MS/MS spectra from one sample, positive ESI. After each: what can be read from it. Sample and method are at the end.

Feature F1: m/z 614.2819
strong (>30%): 67.055 [C5H7+] 79.054 [C6H7+] 81.034 [C5H5O+] 81.070 [C6H9+] 83.049 [C5H7O+] 87.044 [C4H7O2+] 89.060 [C4H9O2+] 91.054 [C7H7+] 93.070 [C7H9+] 95.049 [C6H7O+] 95.086 [C7H11+] 105.070 [C8H9+] 131.086 [C10H11+] 133.086 225.185 [C14H25O2+] 227.164 [C13H23O3+]
medium (5-30%): 55.055 [C4H7+] 69.070 [C5H9+] 71.049 [C4H7O+] 73.029 [C3H5O2+] 97.065 [C6H9O+] 107.050 [C7H7O+] 107.086 [C8H11+] 109.065 [C7H9O+] 117.070 [C9H9+] 119.086 [C9H11+] 123.081 [C8H11O+] 125.060 [C7H9O2+] 129.070 [C10H9+] 133.101 145.102 [C11H13+] 157.102 [C12H13+] 177.112 226.189 257.175 [C14H25O4+] 447.349
Assignment: Ion formula probably C29H44NO13+. It comes off at 294 s.

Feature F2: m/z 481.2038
strong (>30%): 89.060 [C4H9O2+] 159.117 [C12H15+] 225.185 [C14H25O2+] 361.162 [C18H26NaO6+] 421.184 [C20H30NaO8+] 481.205 [precursor]
medium (5-30%): 53.076 67.054 [C5H7+] 71.049 [C4H7O+] 73.029 [C3H5O2+] 79.055 [C6H7+] 81.034 [C5H5O+] 81.070 [C6H9+] 83.086 [C6H11+] 87.044 [C4H7O2+] 93.070 [C7H9+] 95.049 [C6H7O+] 95.086 [C7H11+] 97.065 [C6H9O+] 105.070 [C8H9+] 107.086 [C8H11+] 117.070 [C9H9+] 119.086 [C9H11+] 121.101 [C9H13+] 129.069 [C10H9+] 131.086 [C10H11+] 133.086 157.101 [C12H13+] 177.113 219.139 [C14H19O2+] 227.165 [C13H23O3+] 243.196 [C14H27O3+] 275.153 301.141 [C16H22NaO4+] 319.180 437.147
Assignment: Ion C22H34NaO10+, likely [M+Na]+ of C22H34O10; structure open. It comes off at 294 s.

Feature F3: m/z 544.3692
strong (>30%): 157.123 [C9H17O2+]
medium (5-30%): 89.060 [C4H9O2+] 133.086 171.138 [C10H19O2+] 225.185 [C14H25O2+]
weak (<5%): 55.055 57.070 59.050 67.055 71.050 73.029 79.054 81.034 81.070 [C6H9+] 83.049 85.101 87.044 91.054 93.070 95.049 95.085 97.065 105.070 129.070 131.086 133.102 143.086 145.101 158.126 177.112 183.117 185.133 226.188 227.164 447.348
Assignment: [M+NH4]+ of C25H50O11; a weak lead is CCCCCCC(=O)OCCOCCOCCOCCOCCOCCOCCOCCOCCO or something close to it. It comes off at 294 s.
Ranked candidates for C25H50O11 [M+NH4]+: CCCCCCC(=O)OCCOCCOCCOCCOCCOCCOCCOCCOCCO 40% | something else 60%

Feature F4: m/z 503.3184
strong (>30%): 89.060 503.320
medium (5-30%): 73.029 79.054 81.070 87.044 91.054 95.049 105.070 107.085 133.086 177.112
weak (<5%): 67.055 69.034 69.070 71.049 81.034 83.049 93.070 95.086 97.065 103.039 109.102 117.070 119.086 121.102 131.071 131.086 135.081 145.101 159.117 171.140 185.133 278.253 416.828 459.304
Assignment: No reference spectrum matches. Formula: undetermined. Low-mass fragments fit 145.101 C11H13+, 119.086 C9H11+, 117.070 C9H9+, 109.102 C8H13+, 107.085 C8H11+, 105.070 C8H9+, 95.086 C7H11+, 95.049 C6H7O+, 93.070 C7H9+, 91.054 C7H7+, 89.060 C4H9O2+, 87.044 C4H7O2+, 81.070 C6H9+, 79.054 C6H7+, 73.029 C3H5O2+, 67.055 C5H7+. Commonly read as 89.060 (polyethylene glycol unit), though other structures fit. It comes off at 295 s.

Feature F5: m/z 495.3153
strong (>30%): 89.060 [C4H9O2+] 133.086 169.123 [C10H17O2+] 213.148 [C12H21O3+]
medium (5-30%): 58.042 67.055 [C5H7+] 71.050 [C4H7O+] 73.029 [C3H5O2+] 79.055 [C6H7+] 80.055 81.034 [C5H5O+] 81.070 [C6H9+] 83.049 [C5H7O+] 87.044 [C4H7O2+] 91.054 [C7H7+] 93.070 [C7H9+] 95.086 [C7H11+] 99.044 [C5H7O2+] 109.101 [C8H13+] 113.060 [C6H9O2+] 117.070 [C9H9+] 133.101 171.138 [C10H19O2+] 225.184
weak (<5%): 57.070 59.050 [C3H7O+] 107.050 [C7H7O+] 107.086 [C8H11+] 109.064 [C7H9O+] 121.101 [C9H13+] 143.846
Assignment: Ion formula probably C24H47O10+. Another ion of the same compound would help confirm this. It comes off at 295 s.

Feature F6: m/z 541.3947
strong (>30%): 59.050 [C3H7O+] 89.060 [C4H9O2+] 225.185 [C14H25O2+]
medium (5-30%): 57.034 [C3H5O+] 67.055 [C5H7+] 73.029 [C3H5O2+] 79.054 [C6H7+] 81.034 [C5H5O+] 81.070 [C6H9+] 83.049 [C5H7O+] 87.044 [C4H7O2+] 93.070 [C7H9+] 95.086 [C7H11+] 97.065 [C6H9O+] 99.044 [C5H7O2+] 105.070 [C8H9+] 107.086 [C8H11+] 115.075 [C6H11O2+] 117.091 [C6H13O2+] 133.086 169.122 [C10H17O2+] 171.138 [C10H19O2+] 175.133 [C9H19O3+] 243.196 [C14H27O3+] 447.345
weak (<5%): 55.055 69.070 91.054 [C7H7+] 95.049 [C6H7O+] 107.049 119.086 121.102 131.086 133.101 170.126 177.112
Assignment: Likely PPG (9), CC(O)COC(C)COC(C)COC(C)COC(C)COC(C)COC(C)COC(C)COC(C)CO or a close isomer (C27H56O10, [M+H]+). Likely class: Organooxygen compounds. It comes off at 295 s.
Ranked candidates for C27H56O10 [M+H]+: PPG (9), CC(O)COC(C)COC(C)COC(C)COC(C)COC(C)COC(C)COC(C)COC(C)CO 42% | something else 58%

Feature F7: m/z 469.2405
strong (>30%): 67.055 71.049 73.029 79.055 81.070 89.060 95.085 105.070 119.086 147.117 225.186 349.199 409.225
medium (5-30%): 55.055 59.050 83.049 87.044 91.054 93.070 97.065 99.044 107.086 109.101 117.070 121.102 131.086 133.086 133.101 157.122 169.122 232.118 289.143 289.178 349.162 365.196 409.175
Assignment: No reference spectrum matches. Formula: undetermined. Neutral losses: C6H12O6 to 289.178. Low-mass fragments fit 169.122 C10H17O2+, 157.122 C9H17O2+, 147.117 C11H15+, 131.086 C10H11+, 121.102 C9H13+, 119.086 C9H11+, 117.070 C9H9+, 109.101 C8H13+, 107.086 C8H11+, 105.070 C8H9+, 99.044 C5H7O2+, 97.065 C6H9O+, 95.085 C7H11+, 93.070 C7H9+, 91.054 C7H7+, 89.060 C4H9O2+, 87.044 C4H7O2+, 83.049 C5H7O+, 81.070 C6H9+, 79.055 C6H7+, 73.029 C3H5O2+, 71.049 C4H7O+, 67.055 C5H7+, 59.050 C3H7O+, 55.055 C4H7+. Commonly read as 91.054 (benzyl or tropylium), 89.060 (polyethylene glycol unit), though other structures fit. It comes off at 296 s.

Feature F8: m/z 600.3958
strong (>30%): 89.060 [C4H9O2+] 169.123 [C10H17O2+]
medium (5-30%): 67.055 [C5H7+] 73.029 [C3H5O2+] 79.054 [C6H7+] 81.034 [C5H5O+] 81.070 [C6H9+] 83.049 [C5H7O+] 87.044 [C4H7O2+] 99.044 [C5H7O2+] 133.086 170.126 171.138 [C10H19O2+] 213.149 [C12H21O3+] 225.185 [C14H25O2+]
weak (<5%): 55.055 [C4H7+] 69.070 71.049 91.054 [C7H7+] 93.070 [C7H9+] 95.049 95.086 [C7H11+] 97.065 105.070 [C8H9+] 107.049 107.086 109.065 117.070 119.086 123.081 131.086 [C10H11+] 133.101 135.080 151.112 177.113 447.347
Assignment: Ion C28H58NO12+, likely [M+NH4]+ of C28H54O12; structure open. It comes off at 297 s.

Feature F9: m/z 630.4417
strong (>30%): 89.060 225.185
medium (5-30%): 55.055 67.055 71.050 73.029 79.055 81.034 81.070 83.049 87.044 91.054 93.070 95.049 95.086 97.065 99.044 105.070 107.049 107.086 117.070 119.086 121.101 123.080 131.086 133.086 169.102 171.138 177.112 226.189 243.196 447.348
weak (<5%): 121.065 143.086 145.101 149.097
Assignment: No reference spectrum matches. Candidate ion formulas, none certain: C30H64NO12+, score 0.20. Low-mass fragments fit 171.138 C10H19O2+, 169.102 C13H13+, 131.086 C10H11+, 123.080 C8H11O+, 121.101 C9H13+, 119.086 C9H11+, 117.070 C9H9+, 107.086 C8H11+, 107.049 C7H7O+, 105.070 C8H9+, 99.044 C5H7O2+, 97.065 C6H9O+, 95.086 C7H11+, 95.049 C6H7O+, 93.070 C7H9+, 91.054 C7H7+, 89.060 C4H9O2+, 87.044 C4H7O2+, 83.049 C5H7O+, 81.070 C6H9+, 81.034 C5H5O+, 79.055 C6H7+, 73.029 C3H5O2+, 71.050 C4H7O+, 67.055 C5H7+, 55.055 C4H7+. Commonly read as 89.060 (polyethylene glycol unit), though other structures fit. It comes off at 297 s.

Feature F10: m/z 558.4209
strong (>30%): 59.050 [C3H7O+] 89.060 [C4H9O2+] 117.091 [C6H13O2+] 157.123 [C9H17O2+]
medium (5-30%): 57.034 [C3H5O+] 67.055 [C5H7+] 73.029 [C3H5O2+] 79.055 [C6H7+] 81.034 [C5H5O+] 81.070 [C6H9+] 83.049 [C5H7O+] 87.044 [C4H7O2+] 91.054 [C7H7+] 93.070 [C7H9+] 95.086 [C7H11+] 99.044 [C5H7O2+] 103.039 [C4H7O3+] 105.070 [C8H9+] 107.086 [C8H11+] 113.060 [C6H9O2+] 115.075 [C6H11O2+] 119.086 [C9H11+] 131.086 [C10H11+] 133.086 145.101 [C11H13+] 171.138 [C10H19O2+] 175.133 [C9H19O3+] 177.112 447.349
weak (<5%): 69.070 95.049 97.065 99.081 102.068 107.049 133.101
Assignment: Likely PPG (9), CC(O)COC(C)COC(C)COC(C)COC(C)COC(C)COC(C)COC(C)COC(C)CO (C27H56O10, [M+NH4]+). Likely class: Organooxygen compounds. It comes off at 297 s.
Ranked candidates for C27H56O10 [M+NH4]+: PPG (9), CC(O)COC(C)COC(C)COC(C)COC(C)COC(C)COC(C)COC(C)COC(C)CO 79% | something else 21%

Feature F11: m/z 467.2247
strong (>30%): 67.055 [C5H7+] 81.070 [C6H9+] 89.060 [C4H9O2+] 93.070 [C7H9+] 95.049 [C6H7O+] 117.070 [C9H9+] 145.101 [C11H13+] 287.163 [C16H24NaO3+] 347.185 407.206 467.227 [precursor]
medium (5-30%): 71.050 [C4H7O+] 73.029 [C3H5O2+] 79.055 [C6H7+] 83.049 [C5H7O+] 91.055 [C7H7+] 95.086 [C7H11+] 97.065 [C6H9O+] 105.070 [C8H9+] 107.086 [C8H11+] 119.086 [C9H11+] 121.101 [C9H13+] 129.070 [C10H9+] 131.086 [C10H11+] 133.086 141.070 [C11H9+] 143.086 [C11H11+] 157.102 [C12H13+] 161.133 [C12H17+] 187.148 [C14H19+] 205.158 [C14H21O+] 225.185 [C14H25O2+] 227.143 [C16H19O+] 365.195 406.195 447.350
Assignment: Ion C22H36NaO9+, likely [M+Na]+ of C22H36O9; structure open. It comes off at 297 s.

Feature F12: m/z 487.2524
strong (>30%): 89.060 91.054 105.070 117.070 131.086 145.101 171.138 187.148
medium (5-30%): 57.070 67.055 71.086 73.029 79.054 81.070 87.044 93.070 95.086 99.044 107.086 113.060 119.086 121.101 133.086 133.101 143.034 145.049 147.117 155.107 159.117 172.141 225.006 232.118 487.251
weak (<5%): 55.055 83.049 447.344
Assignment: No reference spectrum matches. Candidate ion formulas, none certain: C24H39O10+, score 0.34. Low-mass fragments fit 171.138 C10H19O2+, 159.117 C12H15+, 155.107 C9H15O2+, 147.117 C11H15+, 145.101 C11H13+, 143.034 C6H7O4+, 131.086 C10H11+, 121.101 C9H13+, 119.086 C9H11+, 117.070 C9H9+, 113.060 C6H9O2+, 107.086 C8H11+, 105.070 C8H9+, 99.044 C5H7O2+, 95.086 C7H11+, 93.070 C7H9+, 91.054 C7H7+, 89.060 C4H9O2+, 87.044 C4H7O2+, 81.070 C6H9+, 79.054 C6H7+, 73.029 C3H5O2+, 71.086 C5H11+, 67.055 C5H7+, 57.070 C4H9+. Commonly read as 91.054 (benzyl or tropylium), 89.060 (polyethylene glycol unit), though other structures fit. It comes off at 298 s.

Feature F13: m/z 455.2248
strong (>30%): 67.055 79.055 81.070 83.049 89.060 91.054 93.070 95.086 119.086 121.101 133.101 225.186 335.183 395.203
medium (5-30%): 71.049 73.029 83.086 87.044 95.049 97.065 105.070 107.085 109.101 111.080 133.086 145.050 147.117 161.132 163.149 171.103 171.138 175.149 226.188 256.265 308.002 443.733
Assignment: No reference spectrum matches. Formula: undetermined. Low-mass fragments fit 163.149 C12H19+, 161.132 C12H17+, 147.117 C11H15+, 121.101 C9H13+, 119.086 C9H11+, 111.080 C7H11O+, 109.101 C8H13+, 107.085 C8H11+, 105.070 C8H9+, 97.065 C6H9O+, 95.086 C7H11+, 95.049 C6H7O+, 93.070 C7H9+, 91.054 C7H7+, 89.060 C4H9O2+, 87.044 C4H7O2+, 83.086 C6H11+, 83.049 C5H7O+, 81.070 C6H9+, 79.055 C6H7+, 73.029 C3H5O2+, 71.049 C4H7O+, 67.055 C5H7+. Commonly read as 91.054 (benzyl or tropylium), 89.060 (polyethylene glycol unit), though other structures fit. It comes off at 298 s.

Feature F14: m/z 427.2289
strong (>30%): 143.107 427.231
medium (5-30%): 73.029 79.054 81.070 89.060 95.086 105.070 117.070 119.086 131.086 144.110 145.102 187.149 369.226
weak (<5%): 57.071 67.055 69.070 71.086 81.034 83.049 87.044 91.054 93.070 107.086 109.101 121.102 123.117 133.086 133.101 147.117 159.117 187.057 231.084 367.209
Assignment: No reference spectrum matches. Candidate ion formulas, none certain: C26H35O3S+, score 0.19. Low-mass fragments fit 145.102 C11H13+, 143.107 C8H15O2+, 131.086 C10H11+, 119.086 C9H11+, 117.070 C9H9+, 107.086 C8H11+, 105.070 C8H9+, 95.086 C7H11+, 93.070 C7H9+, 89.060 C4H9O2+, 81.070 C6H9+, 79.054 C6H7+, 73.029 C3H5O2+. Commonly read as 89.060 (polyethylene glycol unit), though other structures fit. It comes off at 299 s.

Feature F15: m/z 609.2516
strong (>30%): 67.055 [C5H7+] 79.055 [C6H7+] 81.034 [C5H5O+] 81.070 [C6H9+] 83.049 [C5H7O+] 87.044 [C4H7O2+] 89.060 [C4H9O2+] 91.054 [C7H7+] 93.070 [C7H9+] 95.049 [C6H7O+] 105.070 [C8H9+] 117.070 [C9H9+] 129.070 [C10H9+] 131.086 [C10H11+] 133.086 143.086 [C11H11+] 157.101 [C12H13+] 169.101 [C13H13+] 227.144 [C16H19O+] 489.209 [C24H34NaO9+] 549.230 [C26H38NaO11+] 609.250 [precursor]
medium (5-30%): 55.055 [C4H7+] 71.050 [C4H7O+] 73.029 [C3H5O2+] 95.085 [C7H11+] 97.065 [C6H9O+] 109.065 [C7H9O+] 119.085 [C9H11+] 141.070 [C11H9+] 145.102 [C11H13+] 147.081 [C10H11O+] 171.117 [C13H15+] 171.138 [C10H19O2+] 185.133 [C14H17+] 429.189 [C22H30NaO7+]
Assignment: Ion C28H42NaO13+, likely [M+Na]+ of C28H42O13; structure open. It comes off at 299 s.

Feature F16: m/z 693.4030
strong (>30%): 79.054 [C6H7+] 81.034 [C5H5O+] 81.070 [C6H9+] 83.049 [C5H7O+] 89.060 [C4H9O2+] 91.054 [C7H7+] 93.070 [C7H9+] 95.049 [C6H7O+] 95.086 [C7H11+] 105.070 [C8H9+] 107.049 [C7H7O+] 131.086 [C10H11+] 133.086
medium (5-30%): 55.055 [C4H7+] 67.055 [C5H7+] 71.050 [C4H7O+] 73.029 [C3H5O2+] 87.044 [C4H7O2+] 97.065 [C6H9O+] 107.086 [C8H11+] 109.065 [C7H9O+] 117.070 [C9H9+] 119.086 [C9H11+] 121.065 [C8H9O+] 123.080 [C8H11O+] 125.060 [C7H9O2+] 129.070 [C10H9+] 133.065 [C9H9O+] 133.101 135.081 [C9H11O+] 143.086 [C11H11+] 145.101 [C11H13+] 147.081 [C10H11O+] 149.096 [C10H13O+] 157.102 [C12H13+] 693.405 [precursor]
Assignment: [M+Na]+ of C32H62O14; best candidate, uncertain: CCCCCCCCCC(=O)OCCOCCOCCOCCOCCOCCOCCOCCOCCOCCOCC(=O)O. It comes off at 299 s.
Ranked candidates for C32H62O14 [M+Na]+: CCCCCCCCCC(=O)OCCOCCOCCOCCOCCOCCOCCOCCOCCOCCOCC(=O)O 55% | something else 45%

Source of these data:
Instrument: Q Exactive
Run type: blank
Method: C18 RP-UHPLC Q Exactive positive
Project: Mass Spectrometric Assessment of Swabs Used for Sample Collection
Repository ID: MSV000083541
